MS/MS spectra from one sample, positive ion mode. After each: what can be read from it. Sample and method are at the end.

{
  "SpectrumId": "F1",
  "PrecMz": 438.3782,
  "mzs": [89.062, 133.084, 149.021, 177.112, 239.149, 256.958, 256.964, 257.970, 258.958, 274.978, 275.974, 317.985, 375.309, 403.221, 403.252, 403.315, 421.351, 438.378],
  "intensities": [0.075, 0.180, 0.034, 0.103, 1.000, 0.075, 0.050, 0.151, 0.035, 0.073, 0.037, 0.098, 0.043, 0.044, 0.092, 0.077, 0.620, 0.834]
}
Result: Best ion formula, uncertain: C23H52NO6+. This scan alone may not settle the call. Confidence 0.69. RT 76 s.
Assigned peaks: 239.149 C10H23O6+ loss of C13H29N | 375.309 C21H43O5+ loss of C2H9NO | 421.351 C23H49O6+ loss of NH3 | 438.378 precursor
Candidates for C23H48O6 [M+NH4]+, with the chance of each: 2-[2-[2-[2-(2-tridecoxyethoxy)ethoxy]ethoxy]ethoxy]ethanol, CCCCCCCCCCCCCOCCOCCOCCOCCOCCO, p=7% | CCCCCCCCCCCC(C)OCCOCCOCCOCCOCCO (in silico), p=4% | other, p=89%

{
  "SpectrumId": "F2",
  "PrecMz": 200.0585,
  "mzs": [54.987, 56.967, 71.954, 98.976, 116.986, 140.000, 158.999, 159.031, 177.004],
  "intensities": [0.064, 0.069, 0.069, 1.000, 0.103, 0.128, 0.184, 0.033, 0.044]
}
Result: Likely calcium adduct ion: CaC7H14NO3+. Confidence 0.58. RT 86 s.

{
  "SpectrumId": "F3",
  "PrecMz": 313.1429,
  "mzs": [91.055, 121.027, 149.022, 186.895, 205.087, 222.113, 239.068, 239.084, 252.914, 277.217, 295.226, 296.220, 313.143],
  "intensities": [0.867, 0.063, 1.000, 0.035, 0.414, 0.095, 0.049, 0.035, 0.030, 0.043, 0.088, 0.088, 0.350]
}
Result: Best ion formula, uncertain: C19H21O4+. The call may need more than this one scan. Confidence 0.65. RT 96 s.
Assigned peaks: 91.055 C7H7+ | 205.087 C12H13O3+ loss of C7H8O | 313.143 precursor
Candidates for C19H20O4 [M+H]+, with the chance of each: Benzyl butyl phthalate, CCCCOC(=O)c1ccccc1C(=O)OCc1ccccc1, p=48% | other, p=52%

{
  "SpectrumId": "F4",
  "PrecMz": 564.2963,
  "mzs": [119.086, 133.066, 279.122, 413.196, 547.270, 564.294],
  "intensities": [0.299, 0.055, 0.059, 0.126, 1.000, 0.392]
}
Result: Best ion formula, uncertain: C33H42NO7+. Confidence 0.57. RT 93 s.
Assigned peaks: 119.086 C9H11+ | 279.122 C15H19O5+ | 413.196 C24H29O6+ loss of C9H13NO | 547.270 C33H39O7+ loss of NH3 | 564.294 precursor

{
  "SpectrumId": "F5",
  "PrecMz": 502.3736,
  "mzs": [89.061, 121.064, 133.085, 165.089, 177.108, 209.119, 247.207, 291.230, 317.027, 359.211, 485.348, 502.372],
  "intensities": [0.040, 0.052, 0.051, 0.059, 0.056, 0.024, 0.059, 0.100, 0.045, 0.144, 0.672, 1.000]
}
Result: Best ion formula, uncertain: C27H52NO7+. The call may need more than this one scan. Confidence 0.55. RT 92 s.
Assigned peaks: 121.064 C8H9O+ | 485.348 C27H49O7+ loss of NH3 | 502.372 precursor
Candidates for C27H48O7 [M+NH4]+, with the chance of each: CCCCCCC(C)(C)c1ccc(OCCOCCOCCOCCOCCOCCO)cc1, p=13% | CCCCCCCCCc1ccc(OCCOCCOCCOCCOCCOCCO)cc1, p=9% | other, p=78%

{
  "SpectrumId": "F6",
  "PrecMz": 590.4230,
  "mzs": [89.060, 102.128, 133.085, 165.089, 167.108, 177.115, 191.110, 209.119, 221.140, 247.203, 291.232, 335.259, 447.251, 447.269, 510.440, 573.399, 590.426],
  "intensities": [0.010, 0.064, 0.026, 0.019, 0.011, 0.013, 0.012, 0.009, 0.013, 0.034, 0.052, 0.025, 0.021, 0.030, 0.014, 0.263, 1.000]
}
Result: Best ion formula, uncertain: C31H60NO9+. This scan alone may not settle the call. Confidence 0.77. RT 90 s.
Assigned peaks: 291.232 C19H31O2+ | 573.399 C31H57O9+ loss of NH3 | 590.426 precursor

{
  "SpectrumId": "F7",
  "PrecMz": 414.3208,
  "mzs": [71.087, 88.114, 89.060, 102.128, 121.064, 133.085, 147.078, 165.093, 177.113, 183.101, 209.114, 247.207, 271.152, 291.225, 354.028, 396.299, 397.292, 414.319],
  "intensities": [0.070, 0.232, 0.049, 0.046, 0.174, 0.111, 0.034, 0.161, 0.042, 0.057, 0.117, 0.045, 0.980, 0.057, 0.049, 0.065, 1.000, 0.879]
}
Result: The ion is C23H44NO5+. This scan alone may not settle the call. RT 97 s.

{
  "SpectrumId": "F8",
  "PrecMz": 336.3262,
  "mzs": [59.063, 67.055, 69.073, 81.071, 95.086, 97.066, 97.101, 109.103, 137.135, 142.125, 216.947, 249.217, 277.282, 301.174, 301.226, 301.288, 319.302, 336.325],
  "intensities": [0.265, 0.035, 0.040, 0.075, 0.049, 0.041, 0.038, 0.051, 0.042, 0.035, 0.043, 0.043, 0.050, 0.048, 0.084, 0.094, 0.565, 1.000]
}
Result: The ion is C22H42NO+. RT 109 s.

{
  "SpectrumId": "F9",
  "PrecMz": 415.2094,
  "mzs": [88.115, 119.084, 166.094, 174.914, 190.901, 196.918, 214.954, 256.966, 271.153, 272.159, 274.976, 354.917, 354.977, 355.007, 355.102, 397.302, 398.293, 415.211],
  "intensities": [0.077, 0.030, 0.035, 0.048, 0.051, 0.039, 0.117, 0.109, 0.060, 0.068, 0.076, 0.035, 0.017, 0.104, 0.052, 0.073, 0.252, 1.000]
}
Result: Best ion formula, uncertain: C22H32NaO6+. This ion alone may not settle the call. RT 92 s.

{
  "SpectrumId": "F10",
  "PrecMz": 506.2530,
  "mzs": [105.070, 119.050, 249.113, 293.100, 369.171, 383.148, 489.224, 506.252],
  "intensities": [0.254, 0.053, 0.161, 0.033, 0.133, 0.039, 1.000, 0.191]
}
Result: Best ion formula, uncertain: C30H36NO6+. Confidence 0.57. RT 88 s.
Assigned peaks: 105.070 C8H9+ | 249.113 C17H15NO+• | 369.171 C22H25O5+ loss of C8H11NO | 489.224 C30H33O6+ loss of NH3 | 506.252 precursor

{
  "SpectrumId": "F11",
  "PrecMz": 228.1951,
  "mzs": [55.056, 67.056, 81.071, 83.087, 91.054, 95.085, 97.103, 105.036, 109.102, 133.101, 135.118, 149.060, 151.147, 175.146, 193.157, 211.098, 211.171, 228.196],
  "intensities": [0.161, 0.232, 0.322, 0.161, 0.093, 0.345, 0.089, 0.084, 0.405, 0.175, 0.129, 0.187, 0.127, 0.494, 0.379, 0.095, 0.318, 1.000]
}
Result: Best ion formula, uncertain: C13H26NO2+. This scan alone may not settle the call. RT 79 s.

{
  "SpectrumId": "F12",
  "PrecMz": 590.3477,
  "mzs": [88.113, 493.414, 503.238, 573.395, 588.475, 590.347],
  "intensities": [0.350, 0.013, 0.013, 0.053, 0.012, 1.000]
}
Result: Fragments with one fitting formula: 88.113 C5H14N+. Formula candidates: C36H48NO6+ (score 0.12, explains 37%). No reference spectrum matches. RT 103 s.

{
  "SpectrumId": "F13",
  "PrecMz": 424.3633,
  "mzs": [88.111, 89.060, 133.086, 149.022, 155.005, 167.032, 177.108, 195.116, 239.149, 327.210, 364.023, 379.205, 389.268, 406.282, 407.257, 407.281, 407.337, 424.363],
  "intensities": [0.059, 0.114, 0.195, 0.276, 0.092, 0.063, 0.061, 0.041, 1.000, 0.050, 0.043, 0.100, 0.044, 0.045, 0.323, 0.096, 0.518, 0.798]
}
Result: [M+NH4]+ of C22H46O6; probably Laureth-5, CCCCCCCCCCCCOCCOCCOCCOCCOCCO or a near isomer. This scan alone may not settle the call. Confidence 0.72. RT 98 s.
Assigned peaks: 239.149 C10H23O6+ loss of C12H27N | 407.337 C22H47O6+ loss of NH3 | 424.363 precursor
Candidates for C22H46O6 [M+NH4]+, with the chance of each: Laureth-5, CCCCCCCCCCCCOCCOCCOCCOCCOCCO, p=72% | CCCCCCCC(C)CCCOCCOCCOCCOCCOCCO, p=3% | CCCCCCCCCC(C)COCCOCCOCCOCCOCCO, p=3% | CCCCCCCCC(C)CCOCCOCCOCCOCCOCCO, p=3% | other, p=19%

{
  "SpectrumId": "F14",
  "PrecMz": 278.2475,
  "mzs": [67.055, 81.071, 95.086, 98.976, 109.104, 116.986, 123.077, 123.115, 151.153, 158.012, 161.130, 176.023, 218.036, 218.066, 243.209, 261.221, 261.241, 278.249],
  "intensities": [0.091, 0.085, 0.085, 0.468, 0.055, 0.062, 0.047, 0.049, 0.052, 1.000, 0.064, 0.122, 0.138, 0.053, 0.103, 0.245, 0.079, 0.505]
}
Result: Best ion formula, uncertain: C18H32NO+. Some main peaks are unassigned, so the spectrum may be mixed. RT 101 s.

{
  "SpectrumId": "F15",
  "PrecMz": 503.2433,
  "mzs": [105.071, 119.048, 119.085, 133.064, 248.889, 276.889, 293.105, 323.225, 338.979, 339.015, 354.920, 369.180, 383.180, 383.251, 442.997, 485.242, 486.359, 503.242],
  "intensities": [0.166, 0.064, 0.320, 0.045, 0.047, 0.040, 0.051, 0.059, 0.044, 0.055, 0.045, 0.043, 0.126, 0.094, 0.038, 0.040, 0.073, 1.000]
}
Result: Fragments with one fitting formula: 119.085 C9H11+, 105.071 C8H9+. Formula: undetermined. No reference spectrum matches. RT 100 s.

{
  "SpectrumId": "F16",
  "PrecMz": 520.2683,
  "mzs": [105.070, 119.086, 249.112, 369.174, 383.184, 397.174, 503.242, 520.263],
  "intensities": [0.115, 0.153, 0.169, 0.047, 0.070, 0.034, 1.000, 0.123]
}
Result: Best ion formula, uncertain: C31H38NO6+. Confidence 0.58. RT 102 s.
Assigned peaks: 105.070 C8H9+ | 119.086 C9H11+ | 249.112 C14H17O4+ | 383.184 C23H27O5+ loss of C8H11NO | 503.242 C31H35O6+ loss of NH3 | 520.263 precursor

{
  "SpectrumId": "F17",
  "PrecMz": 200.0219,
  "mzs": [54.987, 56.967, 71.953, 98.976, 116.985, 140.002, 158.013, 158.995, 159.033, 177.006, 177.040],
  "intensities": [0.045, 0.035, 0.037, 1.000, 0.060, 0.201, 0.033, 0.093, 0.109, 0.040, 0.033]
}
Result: Likely calcium adduct ion: CaC6H10NO4+. Confidence 0.80. RT 99 s.

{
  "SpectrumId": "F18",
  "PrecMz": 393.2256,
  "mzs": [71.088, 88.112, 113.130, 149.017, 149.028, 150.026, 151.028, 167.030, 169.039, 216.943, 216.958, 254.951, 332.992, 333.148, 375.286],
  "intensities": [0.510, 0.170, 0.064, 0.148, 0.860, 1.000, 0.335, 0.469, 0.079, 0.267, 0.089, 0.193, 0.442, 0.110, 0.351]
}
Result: Best ion formula, uncertain: C22H33O6+. This scan alone may not settle the call. Some main peaks are unassigned, so the spectrum may be mixed. RT 81 s.

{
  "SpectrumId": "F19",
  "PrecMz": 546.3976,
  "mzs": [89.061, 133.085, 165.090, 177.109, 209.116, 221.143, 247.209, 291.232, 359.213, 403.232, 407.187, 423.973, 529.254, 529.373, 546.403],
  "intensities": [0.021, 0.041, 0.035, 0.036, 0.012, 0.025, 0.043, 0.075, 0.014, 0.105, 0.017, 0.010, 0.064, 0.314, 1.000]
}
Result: Best ion formula, uncertain: C29H56NO8+. This scan alone may not settle the call. Confidence 0.67. RT 89 s.
Assigned peaks: 291.232 C19H31O2+ | 403.232 C20H35O8+ loss of C9H21N | 529.373 C29H53O8+ loss of NH3 | 546.403 precursor
Candidates for C29H52O8 [M+NH4]+, with the chance of each: CCCCCCCCCc1ccc(OCCOCCOCCOCCOCCOCCOCCO)cc1, p=13% | CCCCCCC(C)(C)c1ccc(OCCOCCOCCOCCOCCOCCOCCO)cc1, p=3% | other, p=84%

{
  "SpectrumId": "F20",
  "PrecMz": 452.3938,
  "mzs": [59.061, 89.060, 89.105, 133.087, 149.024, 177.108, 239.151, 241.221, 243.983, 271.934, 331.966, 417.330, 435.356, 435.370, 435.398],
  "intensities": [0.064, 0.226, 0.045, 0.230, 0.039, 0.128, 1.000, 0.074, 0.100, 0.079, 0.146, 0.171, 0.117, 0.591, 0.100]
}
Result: Fragments with one fitting formula: 89.060 C4H9O2+, 59.061 C2H7N2+. Commonly read as 89.060 (polyethylene glycol unit), though other structures fit. Formula: undetermined. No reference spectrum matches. RT 105 s.

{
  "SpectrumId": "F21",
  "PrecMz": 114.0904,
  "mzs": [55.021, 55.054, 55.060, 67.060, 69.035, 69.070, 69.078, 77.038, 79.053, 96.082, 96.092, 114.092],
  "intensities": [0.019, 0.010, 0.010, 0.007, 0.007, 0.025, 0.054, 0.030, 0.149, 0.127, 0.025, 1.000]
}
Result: Losses from the precursor: H2O + NH3 to 79.053. Fragments with one fitting formula: 69.070 C5H9+, 55.054 C4H7+. Formula: undetermined. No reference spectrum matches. RT 80 s.

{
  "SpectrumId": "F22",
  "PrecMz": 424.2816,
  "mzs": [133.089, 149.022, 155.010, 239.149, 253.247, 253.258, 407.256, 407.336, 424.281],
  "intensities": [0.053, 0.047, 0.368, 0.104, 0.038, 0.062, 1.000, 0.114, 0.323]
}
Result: Losses from the precursor: NH3 to 407.256. Formula candidates: C20H43NO6P+ (score 0.71, explains 65%). Assuming C20H43NO6P+: peaks explained: 407.256 C20H40O6P+, 155.010 C3H8O5P+. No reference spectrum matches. RT 108 s.

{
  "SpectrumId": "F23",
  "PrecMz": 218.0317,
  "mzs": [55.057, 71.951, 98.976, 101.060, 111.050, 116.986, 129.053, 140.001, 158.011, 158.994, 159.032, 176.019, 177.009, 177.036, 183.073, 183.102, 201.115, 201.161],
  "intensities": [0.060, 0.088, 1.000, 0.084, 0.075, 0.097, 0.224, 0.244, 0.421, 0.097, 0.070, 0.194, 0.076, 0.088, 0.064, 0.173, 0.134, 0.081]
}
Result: Likely calcium adduct ion: CaC6H12NO5+. Confidence 0.62. RT 86 s.

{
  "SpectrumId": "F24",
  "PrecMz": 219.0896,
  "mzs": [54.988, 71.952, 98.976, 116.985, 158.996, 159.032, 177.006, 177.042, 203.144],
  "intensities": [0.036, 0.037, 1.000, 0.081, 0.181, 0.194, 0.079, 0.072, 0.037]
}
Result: Reads as metal adduct ion. Confidence 0.71. RT 94 s.

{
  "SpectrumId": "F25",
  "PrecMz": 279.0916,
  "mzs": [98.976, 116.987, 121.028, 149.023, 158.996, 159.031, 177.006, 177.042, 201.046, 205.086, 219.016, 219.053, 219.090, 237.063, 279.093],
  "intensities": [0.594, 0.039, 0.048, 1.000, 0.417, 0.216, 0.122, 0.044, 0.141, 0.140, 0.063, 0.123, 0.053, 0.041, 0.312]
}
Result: Reads as metal adduct ion. Confidence 0.56. RT 75 s.

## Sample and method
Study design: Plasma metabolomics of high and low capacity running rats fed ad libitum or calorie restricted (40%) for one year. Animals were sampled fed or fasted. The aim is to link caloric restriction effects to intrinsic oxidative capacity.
Material: lipid standards
Run type: standard
Method: reversed phase LC-QTOF
Study: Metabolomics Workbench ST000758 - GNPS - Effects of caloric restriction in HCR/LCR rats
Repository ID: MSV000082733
